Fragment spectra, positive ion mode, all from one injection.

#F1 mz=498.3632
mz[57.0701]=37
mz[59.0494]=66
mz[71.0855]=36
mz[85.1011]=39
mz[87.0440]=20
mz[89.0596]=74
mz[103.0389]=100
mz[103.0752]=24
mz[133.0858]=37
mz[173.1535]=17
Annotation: [M+NH4]+ of C24H48O9; a weak lead is CCCCCCCCCCOCCOCCOCCOCCOCCOCCOCC(=O)O or something close to it. Estimated probability 0.57. RT = 6.6 min.
Ranked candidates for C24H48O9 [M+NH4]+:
- CCCCCCCCCCOCCOCCOCCOCCOCCOCCOCC(=O)O: 0.57
- something else: 0.43

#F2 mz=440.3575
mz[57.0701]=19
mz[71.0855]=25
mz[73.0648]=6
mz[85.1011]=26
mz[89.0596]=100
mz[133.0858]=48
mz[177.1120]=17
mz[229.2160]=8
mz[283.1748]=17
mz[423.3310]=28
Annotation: Neutral losses: NH3 to 423.3310. [M+NH4]+ of C22H46O7; a weak lead is CCCCCCCCCCOCCOCCOCCOCCOCCOCCO or something close to it. Likely class: Organooxygen compounds. Estimated probability 0.64. RT = 6.6 min.
Ranked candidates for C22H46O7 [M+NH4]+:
- CCCCCCCCCCOCCOCCOCCOCCOCCOCCO: 0.64
- CC(C)CCCCCCCOCCOCCOCCOCCOCCOCCO: 0.06
- something else: 0.30

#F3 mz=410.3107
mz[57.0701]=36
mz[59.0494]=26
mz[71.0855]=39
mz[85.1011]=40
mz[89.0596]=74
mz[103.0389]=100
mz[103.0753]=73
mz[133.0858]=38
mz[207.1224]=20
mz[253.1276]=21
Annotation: [M+NH4]+ of C20H40O7; a weak lead is 2-[2-[2-[2-(2-decoxyethoxy)ethoxy]ethoxy]ethoxy]acetic acid, CCCCCCCCCCOCCOCCOCCOCCOCC(=O)O or something close to it. Likely class: Carboxylic acids and derivatives. Estimated probability 0.60. RT = 6.6 min.
Ranked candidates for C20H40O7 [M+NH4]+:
- 2-[2-[2-[2-(2-decoxyethoxy)ethoxy]ethoxy]ethoxy]acetic acid, CCCCCCCCCCOCCOCCOCCOCCOCC(=O)O: 0.60
- something else: 0.40

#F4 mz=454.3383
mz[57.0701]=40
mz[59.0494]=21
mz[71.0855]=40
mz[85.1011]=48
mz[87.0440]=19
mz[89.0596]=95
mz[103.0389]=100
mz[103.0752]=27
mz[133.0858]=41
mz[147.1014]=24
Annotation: [M+NH4]+ of C22H44O8; a weak lead is CCCCCCCCCCOCCOCCOCCOCCOCCOCC(=O)O or something close to it. Likely class: Carboxylic acids and derivatives. Estimated probability 0.56. RT = 6.6 min.
Ranked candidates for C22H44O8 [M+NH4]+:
- CCCCCCCCCCOCCOCCOCCOCCOCCOCC(=O)O: 0.56
- something else: 0.44

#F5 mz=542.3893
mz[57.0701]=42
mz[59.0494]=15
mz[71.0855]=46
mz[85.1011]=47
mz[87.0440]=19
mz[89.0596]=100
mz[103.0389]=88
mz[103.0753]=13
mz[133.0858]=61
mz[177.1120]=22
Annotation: [M+NH4]+ of C26H52O10; a weak lead is CCCCCCCCCCOCCOCCOCCOCCOCCOCCOCCOCC(=O)O or something close to it. Likely class: Carboxylic acids and derivatives. Estimated probability 0.57. RT = 6.6 min.
Ranked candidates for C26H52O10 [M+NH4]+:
- CCCCCCCCCCOCCOCCOCCOCCOCCOCCOCCOCC(=O)O: 0.57
- something else: 0.43

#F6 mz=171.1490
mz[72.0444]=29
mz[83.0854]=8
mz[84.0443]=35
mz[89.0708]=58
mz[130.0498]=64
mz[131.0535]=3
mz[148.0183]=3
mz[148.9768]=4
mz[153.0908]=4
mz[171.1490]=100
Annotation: Ion C9H19N2O+, likely [M+H]+ of C9H18N2O; structure open. Estimated probability 0.90. RT = 6.6 min.
Ranked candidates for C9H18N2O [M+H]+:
- 3-Cyclohexyl-1,1-dimethylurea, CN(C)C(=O)NC1CCCCC1: 0.14
- something else: 0.86

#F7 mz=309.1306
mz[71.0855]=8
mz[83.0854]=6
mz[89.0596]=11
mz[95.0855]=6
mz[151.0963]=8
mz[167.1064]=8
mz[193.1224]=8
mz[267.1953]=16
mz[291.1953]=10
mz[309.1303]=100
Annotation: Ion C14H22NaO6+, likely [M+Na]+ of C14H22O6; structure open. A better scan would help confirm this. Estimated probability 0.72. RT = 6.6 min

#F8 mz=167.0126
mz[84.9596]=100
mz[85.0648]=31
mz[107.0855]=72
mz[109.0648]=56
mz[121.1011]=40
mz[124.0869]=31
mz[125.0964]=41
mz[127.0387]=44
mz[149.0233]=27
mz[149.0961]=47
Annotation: Reads as calcium adduct ion (CaC5H7N2O2+). A better scan would help confirm this. Estimated probability 0.87. RT = 6.6 min

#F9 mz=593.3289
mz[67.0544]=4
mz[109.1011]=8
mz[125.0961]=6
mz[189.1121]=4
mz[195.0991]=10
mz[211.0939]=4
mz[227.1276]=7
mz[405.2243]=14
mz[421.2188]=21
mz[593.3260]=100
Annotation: Tentative composition C30H50NaO10+. RT = 6.6 min

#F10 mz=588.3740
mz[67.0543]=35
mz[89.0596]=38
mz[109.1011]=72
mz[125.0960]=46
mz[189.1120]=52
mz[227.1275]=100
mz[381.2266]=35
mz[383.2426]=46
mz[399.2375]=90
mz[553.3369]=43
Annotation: Neutral losses: H2O + NH3 to 553.3369. Tentative composition C30H54NO10+. RT = 6.6 min

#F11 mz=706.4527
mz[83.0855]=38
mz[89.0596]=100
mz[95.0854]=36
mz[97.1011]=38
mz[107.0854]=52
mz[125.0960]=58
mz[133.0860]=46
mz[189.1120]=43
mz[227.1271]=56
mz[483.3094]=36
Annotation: By mass alone: 125.0960 C8H13O+, 107.0854 C8H11+, 89.0596 C4H9O2+. Candidate ion formulas, none certain: C39H64NO10+, score 0.71. RT = 6.6 min

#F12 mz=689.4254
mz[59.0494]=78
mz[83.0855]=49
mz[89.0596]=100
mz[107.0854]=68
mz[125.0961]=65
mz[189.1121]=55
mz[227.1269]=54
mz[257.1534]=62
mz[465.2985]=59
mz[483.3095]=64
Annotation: By mass alone: 107.0854 C8H11+, 89.0596 C4H9O2+, 59.0494 C3H7O+. RT = 6.6 min

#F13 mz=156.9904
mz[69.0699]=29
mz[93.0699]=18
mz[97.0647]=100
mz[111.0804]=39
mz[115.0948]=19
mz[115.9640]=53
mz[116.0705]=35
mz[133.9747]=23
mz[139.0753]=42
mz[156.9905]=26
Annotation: No annotation. RT = 6.6 min

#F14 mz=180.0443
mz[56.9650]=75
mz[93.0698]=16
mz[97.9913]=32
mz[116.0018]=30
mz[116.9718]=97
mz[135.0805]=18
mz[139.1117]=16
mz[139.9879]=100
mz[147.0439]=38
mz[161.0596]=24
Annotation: Not annotated. RT = 6.6 min

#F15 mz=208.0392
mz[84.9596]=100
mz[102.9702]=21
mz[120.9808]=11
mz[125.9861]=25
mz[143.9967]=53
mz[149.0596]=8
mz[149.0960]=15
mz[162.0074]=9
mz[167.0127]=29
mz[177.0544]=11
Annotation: Reads as calcium adduct ion (CaC7H10N3O2+). A better scan would help confirm this. Estimated probability 0.79. RT = 6.6 min

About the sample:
Source given for the study: built environment
MS platform: Q Exactive
Study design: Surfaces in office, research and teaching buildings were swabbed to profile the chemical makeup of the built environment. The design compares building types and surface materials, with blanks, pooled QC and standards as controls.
Run details: surface location: floor_addIfOfficeOrLab; setting: teaching building; extract: 50% ethanol; material: metal surface swab; method: C18 positive ESI Q Exactive Plus
Dataset: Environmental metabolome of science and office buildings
